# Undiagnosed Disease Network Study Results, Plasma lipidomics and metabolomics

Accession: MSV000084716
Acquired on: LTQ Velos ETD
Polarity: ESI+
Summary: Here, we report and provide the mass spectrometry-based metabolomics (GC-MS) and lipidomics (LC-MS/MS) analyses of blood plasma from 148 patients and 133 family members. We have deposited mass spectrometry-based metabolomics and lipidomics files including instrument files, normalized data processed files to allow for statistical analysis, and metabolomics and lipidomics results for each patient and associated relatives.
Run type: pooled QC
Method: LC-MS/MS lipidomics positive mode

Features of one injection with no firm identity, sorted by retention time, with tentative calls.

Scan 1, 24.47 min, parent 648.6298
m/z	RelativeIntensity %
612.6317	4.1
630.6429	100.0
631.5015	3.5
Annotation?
Reads as inorganic or metal-containing ion.

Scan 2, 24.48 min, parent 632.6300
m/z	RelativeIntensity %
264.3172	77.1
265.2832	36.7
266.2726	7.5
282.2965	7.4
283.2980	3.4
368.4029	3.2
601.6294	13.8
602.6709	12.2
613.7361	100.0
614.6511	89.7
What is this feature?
Reads as inorganic or metal-containing ion. A better scan would help confirm this.

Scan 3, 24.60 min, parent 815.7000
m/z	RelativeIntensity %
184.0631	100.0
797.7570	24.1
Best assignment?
Ion formula C47H96N2O6P+; adduct and structure open. A better scan would help confirm this.

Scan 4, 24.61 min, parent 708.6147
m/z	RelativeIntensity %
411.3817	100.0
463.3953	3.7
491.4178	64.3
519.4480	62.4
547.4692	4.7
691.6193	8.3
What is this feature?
Tentative composition C43H82NO6+. Likely class: Glycerolipids.

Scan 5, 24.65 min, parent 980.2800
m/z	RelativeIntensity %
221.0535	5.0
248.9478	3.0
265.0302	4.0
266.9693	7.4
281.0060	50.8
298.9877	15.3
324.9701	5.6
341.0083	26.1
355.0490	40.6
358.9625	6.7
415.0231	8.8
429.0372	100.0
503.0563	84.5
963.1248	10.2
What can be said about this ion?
Likely formula C45H51NO22 ([M+Na]+, ion C45H51NNaO22+). A better scan would help confirm this.
Assigned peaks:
- 355.0490 C9H16NaO13+

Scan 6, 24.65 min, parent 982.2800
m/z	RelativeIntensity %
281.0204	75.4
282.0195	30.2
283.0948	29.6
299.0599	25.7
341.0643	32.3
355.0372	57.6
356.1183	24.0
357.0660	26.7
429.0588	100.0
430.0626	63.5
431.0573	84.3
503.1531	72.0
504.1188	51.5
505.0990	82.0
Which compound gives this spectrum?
Tentative composition C43H52NO25+. A better scan would help confirm this.
Assigned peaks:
- 355.0372 C7H15O16+
- 356.1183 C12H22NO11+
- 357.0660 C11H17O13+
- 430.0626 C16H16NO13+
- 503.1531 C35H21NO3+•
- 504.1188 C16H26NO17+
- 505.0990 C23H21O13+

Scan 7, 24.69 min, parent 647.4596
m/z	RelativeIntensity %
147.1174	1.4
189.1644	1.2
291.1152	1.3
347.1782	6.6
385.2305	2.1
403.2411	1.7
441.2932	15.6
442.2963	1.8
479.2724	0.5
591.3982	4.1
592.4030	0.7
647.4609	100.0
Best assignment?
Tentatively Irgafos 168, CC(C)(C)c1ccc(OP(Oc2ccc(C(C)(C)C)cc2C(C)(C)C)Oc2ccc(C(C)(C)C)cc2C(C)(C)C)c(C(C)(C)C)c1 (C42H63O3P, [M+H]+). Likely class: Benzene and substituted derivatives.
Chance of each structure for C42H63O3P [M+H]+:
- Irgafos 168, CC(C)(C)c1ccc(OP(Oc2ccc(C(C)(C)C)cc2C(C)(C)C)Oc2ccc(C(C)(C)C)cc2C(C)(C)C)c(C(C)(C)C)c1 0.61
- tris(3,5-ditert-butylphenyl) phosphite, CC(C)(C)c1cc(OP(Oc2cc(C(C)(C)C)cc(C(C)(C)C)c2)Oc2cc(C(C)(C)C)cc(C(C)(C)C)c2)cc(C(C)(C)C)c1 0.07
- not listed 0.32
Assigned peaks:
- 147.1174 C11H15+
- 189.1644 C14H21+
- 291.1152 C16H20O3P+
- 347.1782 C20H28O3P+
- 403.2411 C24H36O3P+
- 591.3982 C38H56O3P+ (loss of C4H8)
- 647.4609 C42H64O3P+ precursor

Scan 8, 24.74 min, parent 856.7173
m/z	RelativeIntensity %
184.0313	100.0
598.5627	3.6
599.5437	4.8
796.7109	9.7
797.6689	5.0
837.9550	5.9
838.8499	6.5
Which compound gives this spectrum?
Probably PC O-42:2, C50H98NO7P, as [M+H]+. A better scan would help confirm this.

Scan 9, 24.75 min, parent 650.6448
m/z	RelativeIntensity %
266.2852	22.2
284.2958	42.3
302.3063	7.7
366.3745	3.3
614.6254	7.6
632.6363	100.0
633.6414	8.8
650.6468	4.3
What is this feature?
Tentatively the lipid Cer 42:1;O2 (C42H83NO3, [M+H]+).
Assigned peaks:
- 266.2852 C18H36N+
- 284.2958 C18H38NO+
- 302.3063 C18H40NO2+
- 614.6254 C42H80NO+ (loss of 2 H2O)
- 632.6363 C42H82NO2+ (loss of H2O)
- 650.6468 C42H84NO3+ precursor

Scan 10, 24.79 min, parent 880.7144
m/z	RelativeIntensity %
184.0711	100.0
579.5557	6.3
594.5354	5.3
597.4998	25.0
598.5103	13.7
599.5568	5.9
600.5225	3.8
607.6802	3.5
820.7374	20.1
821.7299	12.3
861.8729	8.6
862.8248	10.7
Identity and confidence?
Tentative composition C52H99NO7P+.

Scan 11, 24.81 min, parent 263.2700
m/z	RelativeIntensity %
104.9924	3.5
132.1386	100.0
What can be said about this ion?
Tentative composition C14H35N2O2+.
Assigned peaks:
- 132.1386 C7H18NO+

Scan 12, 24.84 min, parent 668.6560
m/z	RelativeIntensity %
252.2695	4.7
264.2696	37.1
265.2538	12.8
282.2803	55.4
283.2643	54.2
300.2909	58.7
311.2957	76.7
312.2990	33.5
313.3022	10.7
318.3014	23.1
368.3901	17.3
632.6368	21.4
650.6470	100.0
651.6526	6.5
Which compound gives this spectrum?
Probably Cer 42:0;O3, C42H85NO4, as [M+H]+.
Assigned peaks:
- 252.2695 C17H34N+
- 264.2696 C18H34N+
- 265.2538 C18H33O+
- 282.2803 C18H36NO+
- 283.2643 C18H35O2+
- 300.2909 C18H38NO2+
- 311.2957 C20H39O2+
- 318.3014 C18H40NO3+
- 368.3901 C24H50NO+
- 632.6368 C42H82NO2+ (loss of 2 H2O)
- 650.6470 C42H84NO3+ (loss of H2O)

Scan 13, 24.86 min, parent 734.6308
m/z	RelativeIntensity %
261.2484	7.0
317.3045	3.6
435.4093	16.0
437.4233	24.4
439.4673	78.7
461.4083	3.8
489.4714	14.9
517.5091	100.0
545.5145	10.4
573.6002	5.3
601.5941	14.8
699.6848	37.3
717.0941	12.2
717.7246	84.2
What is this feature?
Ion formula C45H84NO6+; adduct and structure open. A better scan would help confirm this. Some main peaks are unassigned, so the spectrum may be mixed.

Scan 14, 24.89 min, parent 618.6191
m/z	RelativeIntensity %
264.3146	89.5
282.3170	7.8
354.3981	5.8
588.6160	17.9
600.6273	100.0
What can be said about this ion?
Ion formula C41H80NO2+; adduct and structure open. A better scan would help confirm this. Some main peaks are unassigned, so the spectrum may be mixed.

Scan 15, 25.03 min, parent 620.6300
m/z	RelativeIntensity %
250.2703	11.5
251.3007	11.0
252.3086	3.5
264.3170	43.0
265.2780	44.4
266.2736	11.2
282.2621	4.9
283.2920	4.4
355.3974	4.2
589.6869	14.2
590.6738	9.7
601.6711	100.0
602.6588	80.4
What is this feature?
Reads as inorganic or metal-containing ion. A better scan would help confirm this.

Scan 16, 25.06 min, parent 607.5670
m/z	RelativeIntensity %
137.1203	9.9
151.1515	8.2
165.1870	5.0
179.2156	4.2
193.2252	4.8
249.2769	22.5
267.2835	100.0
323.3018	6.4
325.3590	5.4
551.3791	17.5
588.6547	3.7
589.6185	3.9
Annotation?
Ion formula C39H75O4+; adduct and structure open. A better scan would help confirm this.

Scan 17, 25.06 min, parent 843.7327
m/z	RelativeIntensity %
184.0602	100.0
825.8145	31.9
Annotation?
Tentative composition C49H100N2O6P+.

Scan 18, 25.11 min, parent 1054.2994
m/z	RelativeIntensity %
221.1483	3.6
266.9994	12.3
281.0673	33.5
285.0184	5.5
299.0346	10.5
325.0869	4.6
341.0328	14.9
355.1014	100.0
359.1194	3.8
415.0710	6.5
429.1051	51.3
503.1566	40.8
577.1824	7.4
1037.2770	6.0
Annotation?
Reads as siloxane background ion. A better scan would help confirm this.

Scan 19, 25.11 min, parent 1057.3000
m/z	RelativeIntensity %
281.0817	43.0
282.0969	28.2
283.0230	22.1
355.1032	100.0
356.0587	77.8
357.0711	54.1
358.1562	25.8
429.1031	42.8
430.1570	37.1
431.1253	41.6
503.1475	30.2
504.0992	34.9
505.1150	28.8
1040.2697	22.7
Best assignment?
Reads as siloxane background ion. A better scan would help confirm this.

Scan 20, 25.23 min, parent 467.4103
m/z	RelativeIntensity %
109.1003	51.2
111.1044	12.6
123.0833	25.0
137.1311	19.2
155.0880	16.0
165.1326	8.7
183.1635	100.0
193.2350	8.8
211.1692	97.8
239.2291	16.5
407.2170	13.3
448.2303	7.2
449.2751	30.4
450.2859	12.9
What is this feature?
Tentative composition C29H55O4+.

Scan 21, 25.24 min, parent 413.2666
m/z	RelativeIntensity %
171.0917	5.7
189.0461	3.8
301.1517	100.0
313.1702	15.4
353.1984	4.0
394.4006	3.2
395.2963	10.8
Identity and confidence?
Tentative composition C24H38NaO4+. A better scan would help confirm this.

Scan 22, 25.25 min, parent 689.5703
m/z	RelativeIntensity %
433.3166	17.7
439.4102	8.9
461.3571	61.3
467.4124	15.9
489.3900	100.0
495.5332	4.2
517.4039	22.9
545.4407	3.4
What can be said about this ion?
Likely formula C41H78O6 ([M+Na]+, ion C41H78NaO6+).
Chance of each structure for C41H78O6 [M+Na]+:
- CCCCCCCCCCCC(=O)OCC(C)(COC(=O)CCCCCCCCCCC)COC(=O)CCCCCCCCCCC 0.10
- not listed 0.90
Assigned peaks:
- 467.4124 C29H55O4+
- 489.3900 C29H54NaO4+

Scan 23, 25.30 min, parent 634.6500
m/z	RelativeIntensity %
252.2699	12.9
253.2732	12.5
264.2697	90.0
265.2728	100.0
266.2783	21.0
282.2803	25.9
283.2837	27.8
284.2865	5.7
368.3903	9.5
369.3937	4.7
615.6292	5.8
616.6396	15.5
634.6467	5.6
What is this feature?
Tentative composition C42H84NO2+. Some main peaks are unassigned, so the spectrum may be mixed.

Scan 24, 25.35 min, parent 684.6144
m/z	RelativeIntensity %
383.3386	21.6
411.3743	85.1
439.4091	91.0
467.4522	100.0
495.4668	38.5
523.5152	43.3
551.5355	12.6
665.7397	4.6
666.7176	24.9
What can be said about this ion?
Ion formula C41H82NO6+; adduct and structure open. A better scan would help confirm this.

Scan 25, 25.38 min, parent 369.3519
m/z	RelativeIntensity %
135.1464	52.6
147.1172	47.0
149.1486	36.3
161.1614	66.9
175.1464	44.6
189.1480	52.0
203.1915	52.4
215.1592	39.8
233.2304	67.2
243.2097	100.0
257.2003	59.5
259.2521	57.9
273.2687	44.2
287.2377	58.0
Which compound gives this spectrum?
Tentative composition C27H45+. A better scan would help confirm this. Some main peaks are unassigned, so the spectrum may be mixed.

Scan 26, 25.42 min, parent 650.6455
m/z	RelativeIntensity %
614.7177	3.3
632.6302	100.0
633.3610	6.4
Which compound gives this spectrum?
Ion formula C42H84NO3+; adduct and structure open.

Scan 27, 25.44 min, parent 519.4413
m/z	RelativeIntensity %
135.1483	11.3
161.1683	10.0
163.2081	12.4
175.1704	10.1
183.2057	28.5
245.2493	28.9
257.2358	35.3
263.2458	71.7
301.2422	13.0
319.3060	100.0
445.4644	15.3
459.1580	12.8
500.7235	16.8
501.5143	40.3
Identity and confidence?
Tentative composition C33H59O4+. A better scan would help confirm this. Some main peaks are unassigned, so the spectrum may be mixed.

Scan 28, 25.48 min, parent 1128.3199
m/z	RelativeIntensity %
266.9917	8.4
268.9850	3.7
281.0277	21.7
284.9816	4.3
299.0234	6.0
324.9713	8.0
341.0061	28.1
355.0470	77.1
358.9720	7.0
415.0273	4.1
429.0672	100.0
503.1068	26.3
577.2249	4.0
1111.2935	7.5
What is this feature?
Reads as siloxane background ion. A better scan would help confirm this.

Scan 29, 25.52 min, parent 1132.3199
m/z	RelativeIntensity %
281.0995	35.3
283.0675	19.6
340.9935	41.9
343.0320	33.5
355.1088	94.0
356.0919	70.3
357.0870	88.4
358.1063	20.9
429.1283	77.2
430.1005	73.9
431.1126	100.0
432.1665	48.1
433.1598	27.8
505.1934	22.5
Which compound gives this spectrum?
Reads as siloxane background ion. A better scan would help confirm this.
